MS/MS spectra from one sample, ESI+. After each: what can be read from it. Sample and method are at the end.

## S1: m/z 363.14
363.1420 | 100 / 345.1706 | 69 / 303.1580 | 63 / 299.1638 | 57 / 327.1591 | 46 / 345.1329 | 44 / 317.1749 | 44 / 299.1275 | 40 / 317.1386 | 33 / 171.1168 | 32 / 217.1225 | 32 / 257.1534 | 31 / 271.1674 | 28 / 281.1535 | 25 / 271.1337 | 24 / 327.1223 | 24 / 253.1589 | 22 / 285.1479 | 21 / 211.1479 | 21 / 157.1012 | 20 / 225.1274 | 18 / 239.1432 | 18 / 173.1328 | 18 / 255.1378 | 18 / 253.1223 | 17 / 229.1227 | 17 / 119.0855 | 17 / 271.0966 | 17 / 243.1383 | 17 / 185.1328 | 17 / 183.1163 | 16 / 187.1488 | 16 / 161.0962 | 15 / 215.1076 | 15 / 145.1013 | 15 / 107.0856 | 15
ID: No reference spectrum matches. No formula scored well. Fragments with one fitting formula: 173.1328 C13H17+, 171.1168 C13H15+, 145.1013 C11H13+, 119.0855 C9H11+, 107.0856 C8H11+. Eluted at 6.1 min.

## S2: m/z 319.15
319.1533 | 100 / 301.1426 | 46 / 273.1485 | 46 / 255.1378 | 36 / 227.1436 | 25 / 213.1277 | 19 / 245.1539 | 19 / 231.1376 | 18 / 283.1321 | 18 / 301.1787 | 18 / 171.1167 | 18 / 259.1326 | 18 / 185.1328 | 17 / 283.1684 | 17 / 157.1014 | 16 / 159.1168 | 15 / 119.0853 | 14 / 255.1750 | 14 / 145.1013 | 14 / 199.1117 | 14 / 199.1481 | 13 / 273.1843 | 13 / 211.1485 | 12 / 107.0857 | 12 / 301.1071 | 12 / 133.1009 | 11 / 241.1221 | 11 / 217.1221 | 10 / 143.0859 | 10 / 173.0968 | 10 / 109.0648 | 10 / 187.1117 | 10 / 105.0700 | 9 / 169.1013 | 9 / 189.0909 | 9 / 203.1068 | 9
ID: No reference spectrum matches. No formula scored well. Fragments with one fitting formula: 169.1013 C13H13+, 159.1168 C12H15+, 145.1013 C11H13+, 143.0859 C11H11+, 133.1009 C10H13+, 119.0853 C9H11+, 109.0648 C7H9O+, 107.0857 C8H11+, 105.0700 C8H9+. Eluted at 6.3 min.

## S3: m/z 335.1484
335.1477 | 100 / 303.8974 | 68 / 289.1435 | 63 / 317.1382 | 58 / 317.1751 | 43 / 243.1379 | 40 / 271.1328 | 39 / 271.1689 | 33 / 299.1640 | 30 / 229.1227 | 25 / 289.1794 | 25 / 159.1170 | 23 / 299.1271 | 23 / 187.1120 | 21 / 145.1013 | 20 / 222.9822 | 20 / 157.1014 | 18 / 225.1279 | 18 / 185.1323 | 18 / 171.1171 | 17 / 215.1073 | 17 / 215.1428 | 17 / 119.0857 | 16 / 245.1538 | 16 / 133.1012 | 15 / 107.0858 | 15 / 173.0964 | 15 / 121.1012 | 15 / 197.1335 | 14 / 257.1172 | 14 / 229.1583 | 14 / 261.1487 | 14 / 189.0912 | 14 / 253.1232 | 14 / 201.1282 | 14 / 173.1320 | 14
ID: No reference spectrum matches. No formula scored well. Fragments with one fitting formula: 171.1171 C13H15+, 159.1170 C12H15+, 145.1013 C11H13+, 133.1012 C10H13+, 121.1012 C9H13+, 119.0857 C9H11+, 107.0858 C8H11+. Eluted at 6.2 min.

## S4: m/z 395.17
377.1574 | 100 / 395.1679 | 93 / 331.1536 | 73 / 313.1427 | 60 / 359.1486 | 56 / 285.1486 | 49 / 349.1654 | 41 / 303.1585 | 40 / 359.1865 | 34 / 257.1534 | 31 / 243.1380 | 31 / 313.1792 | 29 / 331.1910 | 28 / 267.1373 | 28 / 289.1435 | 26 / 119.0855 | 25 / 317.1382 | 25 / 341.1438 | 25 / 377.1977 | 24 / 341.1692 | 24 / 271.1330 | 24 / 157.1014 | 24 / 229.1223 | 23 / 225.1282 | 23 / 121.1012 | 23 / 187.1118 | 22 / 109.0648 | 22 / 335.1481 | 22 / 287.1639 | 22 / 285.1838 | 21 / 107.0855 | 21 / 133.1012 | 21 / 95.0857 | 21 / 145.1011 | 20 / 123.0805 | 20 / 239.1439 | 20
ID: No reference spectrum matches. No formula scored well. Fragments with one fitting formula: 145.1011 C11H13+, 133.1012 C10H13+, 123.0805 C8H11O+, 121.1012 C9H13+, 119.0855 C9H11+, 109.0648 C7H9O+, 107.0855 C8H11+, 95.0857 C7H11+. Eluted at 6.2 min.

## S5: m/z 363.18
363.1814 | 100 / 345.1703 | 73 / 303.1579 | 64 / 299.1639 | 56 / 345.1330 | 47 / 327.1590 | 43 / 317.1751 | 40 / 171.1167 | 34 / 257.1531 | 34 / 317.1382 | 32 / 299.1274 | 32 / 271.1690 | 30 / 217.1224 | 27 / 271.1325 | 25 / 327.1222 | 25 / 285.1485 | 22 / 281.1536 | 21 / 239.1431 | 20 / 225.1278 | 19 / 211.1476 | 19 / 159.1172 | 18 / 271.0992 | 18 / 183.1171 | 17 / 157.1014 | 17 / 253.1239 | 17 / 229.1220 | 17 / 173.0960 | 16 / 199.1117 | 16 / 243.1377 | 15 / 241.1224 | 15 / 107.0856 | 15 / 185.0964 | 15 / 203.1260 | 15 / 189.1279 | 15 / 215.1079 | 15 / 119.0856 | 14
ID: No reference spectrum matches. No formula scored well. Fragments with one fitting formula: 171.1167 C13H15+, 159.1172 C12H15+, 119.0856 C9H11+, 107.0856 C8H11+. Eluted at 6.1 min.

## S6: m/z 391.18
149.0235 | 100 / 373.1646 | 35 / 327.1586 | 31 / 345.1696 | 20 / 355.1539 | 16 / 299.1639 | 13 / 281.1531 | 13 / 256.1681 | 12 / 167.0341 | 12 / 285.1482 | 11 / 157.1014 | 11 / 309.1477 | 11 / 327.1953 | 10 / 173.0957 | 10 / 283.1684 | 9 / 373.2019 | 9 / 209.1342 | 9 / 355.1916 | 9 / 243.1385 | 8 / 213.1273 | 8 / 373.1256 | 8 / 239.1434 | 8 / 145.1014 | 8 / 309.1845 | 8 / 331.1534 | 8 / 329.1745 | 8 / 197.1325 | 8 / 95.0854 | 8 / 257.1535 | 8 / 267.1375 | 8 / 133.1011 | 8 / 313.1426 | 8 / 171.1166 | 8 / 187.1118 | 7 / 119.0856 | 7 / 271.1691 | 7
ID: Reads as calcium adduct ion (CaC17H34NO4Cl+). Eluted at 6.3 min.

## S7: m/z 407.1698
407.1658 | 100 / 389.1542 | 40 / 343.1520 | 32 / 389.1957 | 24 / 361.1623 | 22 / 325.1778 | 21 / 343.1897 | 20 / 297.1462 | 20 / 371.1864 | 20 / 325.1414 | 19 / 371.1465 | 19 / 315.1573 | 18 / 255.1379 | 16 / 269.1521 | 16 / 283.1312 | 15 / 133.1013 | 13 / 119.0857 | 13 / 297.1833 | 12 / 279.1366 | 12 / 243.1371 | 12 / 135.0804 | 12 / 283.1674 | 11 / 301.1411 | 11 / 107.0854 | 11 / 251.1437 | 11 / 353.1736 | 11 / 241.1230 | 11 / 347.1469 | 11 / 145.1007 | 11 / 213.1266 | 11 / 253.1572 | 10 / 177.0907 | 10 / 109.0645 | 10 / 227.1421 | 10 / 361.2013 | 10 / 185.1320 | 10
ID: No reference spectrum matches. No formula scored well. Fragments with one fitting formula: 145.1007 C11H13+, 135.0804 C9H11O+, 133.1013 C10H13+, 119.0857 C9H11+, 109.0645 C7H9O+, 107.0854 C8H11+. Eluted at 6.2 min.

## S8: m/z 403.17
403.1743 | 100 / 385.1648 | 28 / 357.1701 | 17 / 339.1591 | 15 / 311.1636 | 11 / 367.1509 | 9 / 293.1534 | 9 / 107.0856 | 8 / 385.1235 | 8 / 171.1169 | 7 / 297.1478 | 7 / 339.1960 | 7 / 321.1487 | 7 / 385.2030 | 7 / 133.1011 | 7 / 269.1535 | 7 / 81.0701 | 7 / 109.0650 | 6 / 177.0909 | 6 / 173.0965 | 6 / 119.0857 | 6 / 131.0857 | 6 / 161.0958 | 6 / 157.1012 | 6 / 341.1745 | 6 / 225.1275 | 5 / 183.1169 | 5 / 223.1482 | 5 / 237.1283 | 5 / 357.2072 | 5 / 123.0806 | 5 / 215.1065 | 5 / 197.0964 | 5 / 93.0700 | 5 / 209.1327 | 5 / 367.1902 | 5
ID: Reads as calcium adduct ion (CaC17H33NO5S+). Eluted at 6.1 min.

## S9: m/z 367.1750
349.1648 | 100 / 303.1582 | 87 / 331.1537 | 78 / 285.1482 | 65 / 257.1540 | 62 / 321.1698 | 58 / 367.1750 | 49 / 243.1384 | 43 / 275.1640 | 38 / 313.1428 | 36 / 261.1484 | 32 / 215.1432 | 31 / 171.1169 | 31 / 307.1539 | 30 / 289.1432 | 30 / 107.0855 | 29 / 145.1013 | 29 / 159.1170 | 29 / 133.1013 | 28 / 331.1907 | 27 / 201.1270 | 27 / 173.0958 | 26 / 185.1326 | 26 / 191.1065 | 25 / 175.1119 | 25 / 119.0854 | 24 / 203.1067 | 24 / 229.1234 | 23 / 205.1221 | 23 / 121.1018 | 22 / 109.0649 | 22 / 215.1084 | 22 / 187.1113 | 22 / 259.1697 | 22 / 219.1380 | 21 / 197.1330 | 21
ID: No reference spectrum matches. No formula scored well. Fragments with one fitting formula: 171.1169 C13H15+, 159.1170 C12H15+, 145.1013 C11H13+, 133.1013 C10H13+, 121.1018 C9H13+, 119.0854 C9H11+, 109.0649 C7H9O+, 107.0855 C8H11+. Eluted at 6.3 min.

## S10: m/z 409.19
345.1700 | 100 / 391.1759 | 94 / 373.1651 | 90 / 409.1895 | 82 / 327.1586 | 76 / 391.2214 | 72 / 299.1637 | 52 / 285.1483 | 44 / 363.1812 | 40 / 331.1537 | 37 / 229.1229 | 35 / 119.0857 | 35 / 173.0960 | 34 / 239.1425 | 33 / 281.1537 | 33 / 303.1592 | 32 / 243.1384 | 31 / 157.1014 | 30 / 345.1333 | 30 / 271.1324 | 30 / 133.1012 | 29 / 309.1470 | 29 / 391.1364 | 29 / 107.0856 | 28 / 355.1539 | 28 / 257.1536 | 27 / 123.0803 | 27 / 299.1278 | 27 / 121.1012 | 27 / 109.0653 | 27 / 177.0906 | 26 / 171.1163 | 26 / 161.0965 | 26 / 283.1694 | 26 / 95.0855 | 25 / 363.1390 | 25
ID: Reads as calcium adduct ion (CaC17H36NO5Cl+). Eluted at 6.1 min.

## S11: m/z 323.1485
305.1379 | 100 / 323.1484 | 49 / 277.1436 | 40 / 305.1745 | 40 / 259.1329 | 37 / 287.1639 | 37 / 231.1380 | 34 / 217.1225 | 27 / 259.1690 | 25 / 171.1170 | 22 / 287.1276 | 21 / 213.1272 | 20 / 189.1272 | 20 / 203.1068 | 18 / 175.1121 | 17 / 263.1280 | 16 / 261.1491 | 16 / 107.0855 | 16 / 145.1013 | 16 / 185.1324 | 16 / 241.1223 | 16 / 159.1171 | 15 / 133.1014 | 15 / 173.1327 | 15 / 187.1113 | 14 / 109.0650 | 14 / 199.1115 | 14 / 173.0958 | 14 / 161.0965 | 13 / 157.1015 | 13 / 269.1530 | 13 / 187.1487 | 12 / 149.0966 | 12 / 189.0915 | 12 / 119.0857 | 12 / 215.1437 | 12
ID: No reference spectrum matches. No formula scored well. Fragments with one fitting formula: 173.1327 C13H17+, 171.1170 C13H15+, 159.1171 C12H15+, 149.0966 C10H13O+, 145.1013 C11H13+, 133.1014 C10H13+, 119.0857 C9H11+, 109.0650 C7H9O+, 107.0855 C8H11+. Eluted at 6.2 min.

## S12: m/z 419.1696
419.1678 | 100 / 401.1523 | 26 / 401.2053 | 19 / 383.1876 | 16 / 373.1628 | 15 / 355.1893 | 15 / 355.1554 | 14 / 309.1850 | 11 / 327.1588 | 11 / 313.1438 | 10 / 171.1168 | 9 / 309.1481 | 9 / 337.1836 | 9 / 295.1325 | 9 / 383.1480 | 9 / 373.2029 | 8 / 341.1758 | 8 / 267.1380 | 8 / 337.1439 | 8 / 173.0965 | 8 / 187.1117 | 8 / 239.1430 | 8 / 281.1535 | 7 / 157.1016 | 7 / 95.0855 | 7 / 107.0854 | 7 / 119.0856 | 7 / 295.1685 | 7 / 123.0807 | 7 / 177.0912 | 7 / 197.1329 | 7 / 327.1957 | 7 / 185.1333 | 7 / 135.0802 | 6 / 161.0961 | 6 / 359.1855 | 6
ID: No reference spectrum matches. No formula scored well. Fragments with one fitting formula: 171.1168 C13H15+, 135.0802 C9H11O+, 123.0807 C8H11O+, 119.0856 C9H11+, 107.0854 C8H11+, 95.0855 C7H11+. Eluted at 6.3 min.

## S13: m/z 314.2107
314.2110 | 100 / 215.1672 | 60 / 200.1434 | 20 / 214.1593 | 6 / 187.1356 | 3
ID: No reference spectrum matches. No formula scored well. Eluted at 6.2 min.

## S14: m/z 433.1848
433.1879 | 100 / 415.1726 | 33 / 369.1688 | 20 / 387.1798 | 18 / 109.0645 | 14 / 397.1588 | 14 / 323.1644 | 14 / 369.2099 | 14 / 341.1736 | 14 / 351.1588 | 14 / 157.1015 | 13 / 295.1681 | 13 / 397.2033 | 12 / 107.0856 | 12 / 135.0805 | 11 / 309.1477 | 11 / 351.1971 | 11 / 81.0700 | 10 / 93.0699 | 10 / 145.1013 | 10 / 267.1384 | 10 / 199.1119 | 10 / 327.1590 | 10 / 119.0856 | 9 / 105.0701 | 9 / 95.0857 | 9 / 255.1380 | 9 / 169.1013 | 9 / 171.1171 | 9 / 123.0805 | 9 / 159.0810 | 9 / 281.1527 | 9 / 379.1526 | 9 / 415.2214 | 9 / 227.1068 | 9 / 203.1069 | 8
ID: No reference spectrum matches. No formula scored well. Fragments with one fitting formula: 171.1171 C13H15+, 169.1013 C13H13+, 145.1013 C11H13+, 135.0805 C9H11O+, 123.0805 C8H11O+, 119.0856 C9H11+, 109.0645 C7H9O+, 107.0856 C8H11+, 105.0701 C8H9+, 95.0857 C7H11+, 93.0699 C7H9+, 81.0700 C6H9+. Eluted at 6.3 min.

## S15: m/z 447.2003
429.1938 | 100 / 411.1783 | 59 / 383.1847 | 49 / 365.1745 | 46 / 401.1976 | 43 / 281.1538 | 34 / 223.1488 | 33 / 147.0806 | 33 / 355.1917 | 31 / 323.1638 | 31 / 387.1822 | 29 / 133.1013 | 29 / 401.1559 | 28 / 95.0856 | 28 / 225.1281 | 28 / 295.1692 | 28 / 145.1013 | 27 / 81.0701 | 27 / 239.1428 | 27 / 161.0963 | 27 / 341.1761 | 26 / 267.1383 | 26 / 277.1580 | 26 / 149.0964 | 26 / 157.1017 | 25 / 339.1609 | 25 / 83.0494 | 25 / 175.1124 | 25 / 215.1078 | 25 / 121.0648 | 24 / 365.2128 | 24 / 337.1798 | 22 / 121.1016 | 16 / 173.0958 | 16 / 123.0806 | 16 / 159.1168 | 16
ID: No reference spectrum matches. No formula scored well. Fragments with one fitting formula: 159.1168 C12H15+, 149.0964 C10H13O+, 145.1013 C11H13+, 133.1013 C10H13+, 123.0806 C8H11O+, 121.1016 C9H13+, 121.0648 C8H9O+, 95.0856 C7H11+, 83.0494 C5H7O+, 81.0701 C6H9+. Eluted at 6.3 min.

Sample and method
Source given for the study: environmental samples
Mass spectrometer: Q Exactive
Material: seawater dissolved organic matter
Latitude and longitude as deposited: 34.85 N, 121.44 W
Extract: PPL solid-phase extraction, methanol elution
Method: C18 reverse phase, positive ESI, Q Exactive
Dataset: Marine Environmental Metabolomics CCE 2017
